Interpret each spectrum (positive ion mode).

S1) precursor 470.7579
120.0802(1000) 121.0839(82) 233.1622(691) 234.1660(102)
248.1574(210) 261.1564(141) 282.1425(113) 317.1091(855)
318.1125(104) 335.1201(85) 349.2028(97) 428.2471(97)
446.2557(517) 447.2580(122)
Low-mass fragments fit 120.0802 C8H10N+. It comes off at 224 s.

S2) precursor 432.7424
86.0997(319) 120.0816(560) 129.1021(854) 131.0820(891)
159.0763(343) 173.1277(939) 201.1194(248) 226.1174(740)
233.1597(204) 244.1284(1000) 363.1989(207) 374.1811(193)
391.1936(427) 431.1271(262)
Low-mass fragments fit 120.0816 C8H10N+. It comes off at 225 s.

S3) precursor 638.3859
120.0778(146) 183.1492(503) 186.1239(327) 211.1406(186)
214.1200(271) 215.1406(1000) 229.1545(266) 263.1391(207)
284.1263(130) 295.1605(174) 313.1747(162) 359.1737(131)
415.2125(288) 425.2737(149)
Ion C30H52N7O8+, likely [M+H]+ of C30H51N7O8; structure open. This scan alone may not settle the call. Confidence 0.72. It comes off at 227 s.
Peak formulas, by exact mass: 183.1492 = C10H19N2O+ | 186.1239 = C8H16N3O2+ | 211.1406 = C6H19N4O4+ | 215.1406 = C13H17N3+• | 229.1545 = C11H21N2O3+ | 263.1391 = C14H19N2O3+ | 295.1605 = C10H23N4O6+ | 415.2125 = C24H31O6+

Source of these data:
Organisms in the study include: Homo sapiens, Bacteria
Mass spectrometer: Orbitrap Fusion
Preparation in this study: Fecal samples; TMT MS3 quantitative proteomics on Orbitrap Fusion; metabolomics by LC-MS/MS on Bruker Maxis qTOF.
Data set: UC Severity Multiomics MSV000082094
Tags: Ulcerative Colitis, Metaproteomics, Quantitative Proteomics
Repository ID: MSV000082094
